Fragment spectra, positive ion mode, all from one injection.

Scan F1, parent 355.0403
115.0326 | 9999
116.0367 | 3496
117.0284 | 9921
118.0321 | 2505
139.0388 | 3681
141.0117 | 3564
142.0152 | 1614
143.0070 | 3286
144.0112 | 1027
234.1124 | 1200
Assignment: Fragments with one fitting formula: 139.0388 C7H7O3+. Retention 257 s.

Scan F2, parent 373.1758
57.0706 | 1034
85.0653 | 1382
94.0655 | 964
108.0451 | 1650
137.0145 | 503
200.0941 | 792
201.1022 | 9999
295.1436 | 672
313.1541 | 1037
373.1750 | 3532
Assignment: Precursor loses C2H4O2 to 313.1541. Main product ions: 313.1541 C18H21N2O3+, 201.1022 C12H13N2O+, 108.0451 C6H6NO+, 85.0653 C5H9O+. C20H25N2O5+; most likely C20H24N2O5 as [M+H]+. No structure assigned. Confidence 0.71. Retention 261 s.
Structure candidates for C20H24N2O5 [M+H]+, most likely first: diamfenetide, CC(=O)Nc1ccc(OCCOCCOc2ccc(NC(C)=O)cc2)cc1 (0.50); other (0.50)

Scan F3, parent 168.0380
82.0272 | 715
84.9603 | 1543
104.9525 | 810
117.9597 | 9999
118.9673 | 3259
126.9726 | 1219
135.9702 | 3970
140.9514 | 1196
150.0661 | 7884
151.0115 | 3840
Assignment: Precursor loses NH3 to 151.0115. Retention 295 s.

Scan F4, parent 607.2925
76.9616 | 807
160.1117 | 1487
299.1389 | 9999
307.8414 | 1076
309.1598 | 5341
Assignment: Best ion formula, uncertain: C36H39N4O5+. Class: Azoles. Confidence 0.74. Retention 310 s.

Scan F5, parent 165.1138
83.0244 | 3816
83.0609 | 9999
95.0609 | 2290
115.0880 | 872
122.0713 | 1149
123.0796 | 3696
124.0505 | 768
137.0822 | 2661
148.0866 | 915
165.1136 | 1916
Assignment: Precursor loses C2H4 to 137.0822. Fragment formulas: 137.0822 C6H9N4+, 95.0609 C5H7N2+, 83.0609 C4H7N2+. Best ion formula, uncertain: C8H13N4+. Confidence 0.81. Retention 617 s.

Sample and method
Organism or sample type: Homo sapiens
Mass spectrometer: Q Exactive
Clinical group: rheumatoid arthritis
Time: visit T3
Method: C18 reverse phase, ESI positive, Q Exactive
Material: blood plasma
Treatment: anti-inflammatory diet
Extract: methanol-water (1:1)
Study: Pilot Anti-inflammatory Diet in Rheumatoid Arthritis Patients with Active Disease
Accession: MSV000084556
